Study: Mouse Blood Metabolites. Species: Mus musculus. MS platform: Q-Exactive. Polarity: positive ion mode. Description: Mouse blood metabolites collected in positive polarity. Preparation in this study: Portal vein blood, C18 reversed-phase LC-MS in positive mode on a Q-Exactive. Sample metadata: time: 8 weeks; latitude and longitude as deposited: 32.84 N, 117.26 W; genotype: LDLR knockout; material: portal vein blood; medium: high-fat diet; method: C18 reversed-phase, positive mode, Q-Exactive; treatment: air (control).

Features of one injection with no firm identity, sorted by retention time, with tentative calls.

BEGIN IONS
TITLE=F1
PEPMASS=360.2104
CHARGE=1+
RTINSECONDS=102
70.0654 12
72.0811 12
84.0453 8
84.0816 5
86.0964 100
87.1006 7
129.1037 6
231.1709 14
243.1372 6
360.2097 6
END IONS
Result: [M+H]+ of C16H29N3O6; a weak lead is Glu-Val-Ile, CCC(C)C(NC(=O)C(NC(=O)C(N)CCC(=O)O)C(C)C)C(=O)O or something close to it.
Peaks:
- 70.0654 C4H8N+
- 72.0811 C4H10N+
- 84.0453 C4H6NO+
- 84.0816 C5H10N+
- 86.0964 C5H12N+
- 231.1709 C11H23N2O3+
- 360.2097 precursor

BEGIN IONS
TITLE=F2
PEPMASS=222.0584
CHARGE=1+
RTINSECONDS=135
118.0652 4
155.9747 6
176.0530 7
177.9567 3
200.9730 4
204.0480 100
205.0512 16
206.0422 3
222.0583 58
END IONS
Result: Ion C11H12NO2S+, likely [M+H]+ of C11H11NO2S; structure open.
Peaks:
- 118.0652 C8H8N+
- 176.0530 C10H10NS+ (loss of CH2O2)
- 204.0480 C11H10NOS+ (loss of H2O)
- 222.0583 precursor

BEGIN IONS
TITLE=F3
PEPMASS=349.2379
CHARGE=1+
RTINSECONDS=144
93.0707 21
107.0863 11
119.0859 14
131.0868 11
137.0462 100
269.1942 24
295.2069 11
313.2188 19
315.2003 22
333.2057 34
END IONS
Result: Losses from the precursor: 3 H2O to 295.2069. Low-mass fragments fit 119.0859 C9H11+, 107.0863 C8H11+, 93.0707 C7H9+.

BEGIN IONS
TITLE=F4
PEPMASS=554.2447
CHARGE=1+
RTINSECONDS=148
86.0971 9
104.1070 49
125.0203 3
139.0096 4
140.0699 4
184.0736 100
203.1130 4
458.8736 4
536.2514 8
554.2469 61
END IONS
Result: Low-mass fragments fit 104.1070 C5H14NO+, 86.0971 C5H12N+.

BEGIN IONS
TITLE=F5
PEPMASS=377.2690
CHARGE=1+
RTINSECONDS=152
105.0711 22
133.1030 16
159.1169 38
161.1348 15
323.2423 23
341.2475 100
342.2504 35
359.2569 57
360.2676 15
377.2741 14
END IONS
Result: Losses from the precursor: H2O to 359.2569, 2 H2O to 341.2475. Low-mass fragments fit 159.1169 C12H15+.

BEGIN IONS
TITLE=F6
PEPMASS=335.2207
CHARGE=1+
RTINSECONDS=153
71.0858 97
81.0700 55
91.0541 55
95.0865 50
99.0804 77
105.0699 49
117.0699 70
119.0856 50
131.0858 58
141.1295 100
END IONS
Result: Low-mass fragments fit 131.0858 C10H11+, 119.0856 C9H11+, 117.0699 C9H9+, 105.0699 C8H9+, 95.0865 C7H11+, 91.0541 C7H7+, 81.0700 C6H9+, 71.0858 C5H11+.

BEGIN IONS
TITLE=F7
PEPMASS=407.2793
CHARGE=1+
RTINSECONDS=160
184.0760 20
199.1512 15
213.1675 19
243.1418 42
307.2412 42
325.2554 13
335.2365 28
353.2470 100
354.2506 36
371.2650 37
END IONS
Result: Ion formula probably C24H39O5+. This ion alone may not settle the call.

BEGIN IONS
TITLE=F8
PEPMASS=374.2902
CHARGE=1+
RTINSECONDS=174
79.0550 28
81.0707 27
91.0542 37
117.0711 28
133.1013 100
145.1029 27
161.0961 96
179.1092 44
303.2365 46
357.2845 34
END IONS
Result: Ion formula probably C20H40NO5+. This ion alone may not settle the call.
